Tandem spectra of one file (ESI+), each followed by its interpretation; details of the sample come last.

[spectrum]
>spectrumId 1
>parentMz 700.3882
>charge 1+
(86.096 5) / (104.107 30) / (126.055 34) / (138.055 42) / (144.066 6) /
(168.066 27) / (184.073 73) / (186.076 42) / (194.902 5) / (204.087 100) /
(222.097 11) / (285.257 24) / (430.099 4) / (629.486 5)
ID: By mass alone: 168.066 C8H10NO3+, 144.066 C6H10NO3+, 138.055 C7H8NO2+, 126.055 C6H8NO2+, 104.107 C5H14NO+, 86.096 C5H12N+. Commonly read as 104.107 (choline), though other structures fit. Formula candidates: C35H58NO13+ 0.19. Retention time: 11.9 min.

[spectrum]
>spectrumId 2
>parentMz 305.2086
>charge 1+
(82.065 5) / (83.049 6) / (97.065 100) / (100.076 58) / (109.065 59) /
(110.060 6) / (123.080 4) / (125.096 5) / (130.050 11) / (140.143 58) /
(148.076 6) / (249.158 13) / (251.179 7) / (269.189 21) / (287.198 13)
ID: Neutral losses: H2O to 287.198. By mass alone: 140.143 C9H18N+, 130.050 C5H8NO3+, 109.065 C7H9O+, 100.076 C5H10NO+, 97.065 C6H9O+, 83.049 C5H7O+. Retention time: 12.2 min.

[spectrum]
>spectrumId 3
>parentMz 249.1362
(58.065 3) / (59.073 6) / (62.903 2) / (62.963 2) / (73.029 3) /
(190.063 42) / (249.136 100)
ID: Neutral losses: C3H9N to 190.063. By mass alone: 73.029 C3H5O2+, 58.065 C3H8N+. Retention time: 11.0 min.

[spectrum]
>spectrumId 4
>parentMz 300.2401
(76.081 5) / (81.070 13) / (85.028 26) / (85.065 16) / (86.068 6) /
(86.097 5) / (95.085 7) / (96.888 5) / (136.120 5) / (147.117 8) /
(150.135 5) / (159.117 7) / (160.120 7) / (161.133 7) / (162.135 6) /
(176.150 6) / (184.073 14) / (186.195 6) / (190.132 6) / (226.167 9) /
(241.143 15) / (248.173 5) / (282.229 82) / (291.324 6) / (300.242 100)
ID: Ion formula probably C21H31O+. What was isolated is the M+1 isotope of that ion. Retention time: 12.0 min.

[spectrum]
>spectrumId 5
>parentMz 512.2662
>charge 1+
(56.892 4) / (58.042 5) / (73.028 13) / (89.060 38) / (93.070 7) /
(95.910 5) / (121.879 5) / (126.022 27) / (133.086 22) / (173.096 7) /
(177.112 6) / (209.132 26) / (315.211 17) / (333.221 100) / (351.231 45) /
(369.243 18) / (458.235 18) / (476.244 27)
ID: Likely formula C26H41NO7S ([M+H]+, ion C26H42NO7S+). Class: Steroids and steroid derivatives. Estimated probability 0.72. Retention time: 12.1 min.
Fragment ions: m/z 73.028 C3H5O2+ | m/z 93.070 C7H9+ | m/z 126.022 C2H8NO3S+ | m/z 173.096 C12H13O+ | m/z 209.132 C16H17+ | m/z 315.211 C24H27+ | m/z 333.221 C24H29O+ | m/z 351.231 C24H31O2+ | m/z 369.243 C24H33O3+ | m/z 458.235 C26H36NO4S+ (3 H2O lost)

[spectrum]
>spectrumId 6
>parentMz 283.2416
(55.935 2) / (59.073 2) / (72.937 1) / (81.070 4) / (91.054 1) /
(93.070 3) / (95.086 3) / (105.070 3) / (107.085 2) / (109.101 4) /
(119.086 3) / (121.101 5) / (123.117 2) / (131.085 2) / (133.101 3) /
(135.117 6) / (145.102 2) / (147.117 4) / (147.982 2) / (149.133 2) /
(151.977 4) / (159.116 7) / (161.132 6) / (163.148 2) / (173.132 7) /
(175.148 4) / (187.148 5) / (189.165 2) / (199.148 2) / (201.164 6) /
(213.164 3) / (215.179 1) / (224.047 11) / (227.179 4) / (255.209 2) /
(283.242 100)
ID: Composition C21H31+; not identified further. Estimated probability 0.95. Retention time: 11.1 min.
Ranked candidates for C21H34O2 [M+H-2H2O]+: C=CC1CCC2C3C(O)CC4CC(O)CCC4(C)C3CCC12C 0.08 | C=CC1CCC2C3CCC4CC(O)CCC4(C)C3CC(O)C12C 0.08 | not listed 0.84
Fragment ions: m/z 81.070 C6H9+ | m/z 91.054 C7H7+ | m/z 93.070 C7H9+ | m/z 95.086 C7H11+ | m/z 105.070 C8H9+ | m/z 107.085 C8H11+ | m/z 109.101 C8H13+ | m/z 119.086 C9H11+ | m/z 121.101 C9H13+ | m/z 123.117 C9H15+ | m/z 131.085 C10H11+ | m/z 133.101 C10H13+ | m/z 135.117 C10H15+ | m/z 145.102 C11H13+ | m/z 147.117 C11H15+ | m/z 149.133 C11H17+ | m/z 159.116 C12H15+ | m/z 161.132 C12H17+ | m/z 163.148 C12H19+ | m/z 173.132 C13H17+ | m/z 175.148 C13H19+ | m/z 187.148 C14H19+ (C7H12 lost) | m/z 199.148 C15H19+ (C6H12 lost) | m/z 201.164 C15H21+ (C6H10 lost) | m/z 213.164 C16H21+ (C5H10 lost) | m/z 215.179 C16H23+ (C5H8 lost) | m/z 227.179 C17H23+ (C4H8 lost) | m/z 283.242 C21H31+ precursor

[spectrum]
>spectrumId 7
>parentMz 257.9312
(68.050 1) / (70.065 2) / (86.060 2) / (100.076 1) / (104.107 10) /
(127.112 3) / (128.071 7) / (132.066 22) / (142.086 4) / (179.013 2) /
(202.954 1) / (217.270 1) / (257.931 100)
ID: Unknown. Retention time: 11.7 min.

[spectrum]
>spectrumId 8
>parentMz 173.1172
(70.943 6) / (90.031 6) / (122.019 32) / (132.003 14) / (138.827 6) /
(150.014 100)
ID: Ion formula probably C9H17O3+. Another ion of the same compound would help confirm this. Some main peaks are unassigned, so the spectrum may be mixed. Retention time: 12.8 min.

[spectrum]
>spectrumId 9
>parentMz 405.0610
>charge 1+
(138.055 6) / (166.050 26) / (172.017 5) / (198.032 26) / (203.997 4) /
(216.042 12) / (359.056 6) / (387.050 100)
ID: Neutral losses: H2O to 387.050. By mass alone: 138.055 C7H8NO2+. Retention time: 11.0 min.

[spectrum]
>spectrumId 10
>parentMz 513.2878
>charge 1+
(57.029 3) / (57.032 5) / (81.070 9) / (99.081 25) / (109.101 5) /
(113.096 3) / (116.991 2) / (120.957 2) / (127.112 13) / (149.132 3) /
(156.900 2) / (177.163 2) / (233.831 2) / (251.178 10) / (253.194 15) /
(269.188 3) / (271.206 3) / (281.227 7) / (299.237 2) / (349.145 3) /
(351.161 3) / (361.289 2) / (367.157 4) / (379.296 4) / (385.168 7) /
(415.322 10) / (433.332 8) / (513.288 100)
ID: Ion formula probably C27H45O7S+. Class: Steroids and steroid derivatives. Estimated probability 0.59. Retention time: 10.7 min.
Ranked candidates for C27H44O7S [M+H]+: CC(C)CC1OC1C(C)C1CCC2C3=CCC4C(OS(=O)(=O)O)C(O)C(O)CC4(C)C3CCC21C 0.14 | not listed 0.86
Fragment ions: m/z 81.070 C6H9+ | m/z 99.081 C6H11O+ | m/z 109.101 C8H13+ | m/z 113.096 C7H13O+ | m/z 127.112 C8H15O+ | m/z 149.132 C11H17+ | m/z 177.163 C13H21+ | m/z 253.194 C19H25+ | m/z 271.206 C19H27O+ | m/z 281.227 C21H29+ | m/z 299.237 C21H31O+ | m/z 351.161 C19H27O4S+ | m/z 367.157 C19H27O5S+ | m/z 385.168 C19H29O6S+ | m/z 415.322 C27H43O3+ (H2O4S lost) | m/z 433.332 C27H45O4+ (SO3 lost) | m/z 513.288 C27H45O7S+ precursor

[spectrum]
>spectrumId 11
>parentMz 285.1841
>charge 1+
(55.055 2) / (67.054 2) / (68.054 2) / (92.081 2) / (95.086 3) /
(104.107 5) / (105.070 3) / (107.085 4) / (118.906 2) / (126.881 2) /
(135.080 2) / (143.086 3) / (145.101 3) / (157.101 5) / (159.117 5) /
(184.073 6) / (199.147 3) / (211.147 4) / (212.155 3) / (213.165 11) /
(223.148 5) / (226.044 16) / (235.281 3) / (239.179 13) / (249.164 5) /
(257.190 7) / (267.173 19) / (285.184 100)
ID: Neutral losses: H2O to 267.173, CO to 257.190, 2 H2O to 249.164, CH2O2 to 239.179. By mass alone: 159.117 C12H15+, 157.101 C12H13+, 145.101 C11H13+, 143.086 C11H11+, 135.080 C9H11O+, 107.085 C8H11+, 105.070 C8H9+, 104.107 C5H14NO+, 95.086 C7H11+, 67.054 C5H7+, 55.055 C4H7+. Commonly read as 104.107 (choline), though other structures fit. Retention time: 11.2 min.

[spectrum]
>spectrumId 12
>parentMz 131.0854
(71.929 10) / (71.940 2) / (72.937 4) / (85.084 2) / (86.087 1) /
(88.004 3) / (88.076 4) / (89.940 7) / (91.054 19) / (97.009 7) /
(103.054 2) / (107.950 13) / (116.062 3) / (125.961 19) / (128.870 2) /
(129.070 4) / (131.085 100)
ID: Composition C10H11+; not identified further. A better scan would help confirm this. Retention time: 11.4 min.

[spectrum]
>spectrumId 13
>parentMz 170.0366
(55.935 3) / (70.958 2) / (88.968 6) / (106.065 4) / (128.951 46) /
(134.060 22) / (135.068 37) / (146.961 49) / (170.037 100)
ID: Ion formula probably C8H9ClNO+. Another ion of the same compound would help confirm this. Retention time: 11.1 min.

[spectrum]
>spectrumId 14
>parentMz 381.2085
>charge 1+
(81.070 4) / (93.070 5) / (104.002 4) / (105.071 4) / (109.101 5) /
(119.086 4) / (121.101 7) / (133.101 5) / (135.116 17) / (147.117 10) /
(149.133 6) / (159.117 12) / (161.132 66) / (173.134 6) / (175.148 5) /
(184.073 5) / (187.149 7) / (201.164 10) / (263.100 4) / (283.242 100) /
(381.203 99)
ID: Formula candidates: C21H33O4S+ 0.76. Under C21H33O4S+: fragments: 283.242 C21H31+, 201.164 C15H21+, 187.149 C14H19+, 175.148 C13H19+, 161.132 C12H17+, 159.117 C12H15+, 149.133 C11H17+, 147.117 C11H15+, 135.116 C10H15+, 133.101 C10H13+, 121.101 C9H13+, 119.086 C9H11+, 109.101 C8H13+, 105.071 C8H9+, 93.070 C7H9+, 81.070 C6H9+. Retention time: 11.1 min.

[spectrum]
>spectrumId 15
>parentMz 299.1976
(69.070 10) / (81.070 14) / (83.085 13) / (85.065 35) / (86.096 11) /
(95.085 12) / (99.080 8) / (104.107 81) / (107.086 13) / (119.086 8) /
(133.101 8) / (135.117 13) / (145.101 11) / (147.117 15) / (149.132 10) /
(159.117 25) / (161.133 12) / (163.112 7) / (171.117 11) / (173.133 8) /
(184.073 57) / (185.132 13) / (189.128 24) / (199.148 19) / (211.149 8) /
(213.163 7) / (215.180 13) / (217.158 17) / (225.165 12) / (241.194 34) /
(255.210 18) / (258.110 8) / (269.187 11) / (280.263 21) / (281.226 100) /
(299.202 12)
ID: Neutral losses: CH2O to 269.187. By mass alone: 163.112 C11H15O+, 161.133 C12H17+, 159.117 C12H15+, 149.132 C11H17+, 147.117 C11H15+, 145.101 C11H13+, 135.117 C10H15+, 133.101 C10H13+, 119.086 C9H11+, 107.086 C8H11+, 104.107 C5H14NO+, 99.080 C6H11O+, 95.085 C7H11+, 86.096 C5H12N+, 85.065 C5H9O+, 83.085 C6H11+, 81.070 C6H9+, 69.070 C5H9+. Commonly read as 104.107 (choline), though other structures fit. Retention time: 12.4 min.

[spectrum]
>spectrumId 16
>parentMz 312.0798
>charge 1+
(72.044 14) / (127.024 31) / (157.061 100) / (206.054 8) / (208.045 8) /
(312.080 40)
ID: Formula candidates: C10H15N3NaO7+ 0.51. If right, neutral C10H15N3O7, [M+Na]+. Under C10H15N3NaO7+: fragment formulas: 208.045 C6H10NO7+, 206.054 C7H9N3NaO3+, 157.061 C6H9N2O3+, 127.024 C2H7O6+, 72.044 C3H6NO+. Retention time: 12.1 min.

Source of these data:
Sample origin: Homo sapiens
Method: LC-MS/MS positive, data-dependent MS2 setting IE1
Material: cord serum
Study: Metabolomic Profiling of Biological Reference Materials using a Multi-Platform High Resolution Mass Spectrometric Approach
